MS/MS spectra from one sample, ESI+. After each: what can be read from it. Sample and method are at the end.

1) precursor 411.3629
353.2210 14
275.2779 9
229.1958 12
189.1236 16
163.1482 17 C12H19+
163.1134 28
161.0909 14
154.0034 7
137.0908 9
135.1183 11
109.0664 26
97.0639 41 C6H9O+
95.0887 21
83.1109 16
83.0856 100 C6H11+
69.0705 24 C5H9+
59.0601 15
57.0689 23 C4H9+
Call: [M+H]+ of C29H46O; best candidate, uncertain: Stigmasta-4,22-dien-3-one, CCC(C=CC(C)C1CCC2C3CCC4=CC(=O)CCC4(C)C3CCC12C)C(C)C. Class: Steroids and steroid derivatives. This scan alone may not settle the call. Retention time: 5.0 min.
Chance of each structure for C29H46O [M+H]+: Stigmasta-4,22-dien-3-one, CCC(C=CC(C)C1CCC2C3CCC4=CC(=O)CCC4(C)C3CCC12C)C(C)C, p=53%; none of these, p=47%

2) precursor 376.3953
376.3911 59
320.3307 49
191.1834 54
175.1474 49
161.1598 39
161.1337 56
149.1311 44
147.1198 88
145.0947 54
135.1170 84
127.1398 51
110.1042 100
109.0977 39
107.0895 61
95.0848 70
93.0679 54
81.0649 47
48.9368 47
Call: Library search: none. No formula scored well. Precursor loses C4H8 to 320.3307. Small ions: 95.0848 C7H11+. Retention time: 4.9 min.

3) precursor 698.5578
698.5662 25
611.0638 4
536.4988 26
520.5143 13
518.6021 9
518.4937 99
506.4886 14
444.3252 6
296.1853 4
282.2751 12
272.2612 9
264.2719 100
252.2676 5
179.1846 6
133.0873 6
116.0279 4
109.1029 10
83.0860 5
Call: Composition C40H76NO8+; not identified further. Retention time: 5.0 min.

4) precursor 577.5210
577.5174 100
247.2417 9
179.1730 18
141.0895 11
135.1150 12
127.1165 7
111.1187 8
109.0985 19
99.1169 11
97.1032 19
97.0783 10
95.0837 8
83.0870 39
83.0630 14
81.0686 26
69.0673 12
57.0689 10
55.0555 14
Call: Tentative composition C37H69O4+. Retention time: 5.0 min.

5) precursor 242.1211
214.0860 8
196.0816 15
188.2014 3
178.0753 4
124.0307 3
120.0785 4
117.1472 3
117.0201 3
107.0188 14
106.0655 100 C7H8N+ (C5H12O2S lost)
87.9700 3
78.9860 3
73.0255 3
Call: Tentative composition C12H20NO2S+. This scan alone may not settle the call. Retention time: 5.2 min.

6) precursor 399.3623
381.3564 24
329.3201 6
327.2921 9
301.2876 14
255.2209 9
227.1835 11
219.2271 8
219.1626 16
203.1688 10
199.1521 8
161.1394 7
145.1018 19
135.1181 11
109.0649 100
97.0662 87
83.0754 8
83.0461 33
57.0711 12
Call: C28H47O+; most likely C28H46O as [M+H]+. No structure assigned. Retention time: 4.9 min.

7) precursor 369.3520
369.3540 14 C27H45+ (precursor)
203.1792 13 C15H23+ (C12H22 lost)
175.1438 17
161.1336 24
149.1308 16
147.1153 100 C11H15+
135.1152 22
133.1012 36 C10H13+
119.0853 14 C9H11+
109.0991 38
107.0837 20
97.1011 15 C7H13+
95.0839 52
85.0992 13
81.0689 48 C6H9+
67.0535 16 C5H7+
57.0685 22
55.0540 17 C4H7+
Call: Composition C27H45+; not identified further. This scan alone may not settle the call. Retention time: 4.9 min.

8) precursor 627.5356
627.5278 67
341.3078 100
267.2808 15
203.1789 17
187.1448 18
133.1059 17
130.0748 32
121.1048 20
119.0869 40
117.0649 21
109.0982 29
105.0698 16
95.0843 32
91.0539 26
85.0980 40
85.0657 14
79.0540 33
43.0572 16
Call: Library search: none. No formula scored well. Small ions: 105.0698 C8H9+, 91.0539 C7H7+, 79.0540 C6H7+. Retention time: 5.0 min.

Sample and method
Sample origin: Mus musculus
Run details: method: Q-TOF positive mode, MS/MS, CSH column
Title: Metabolomics Workbench ST000321 - GNPS - Effects of LGG on current drinkers gut metabolism
MassIVE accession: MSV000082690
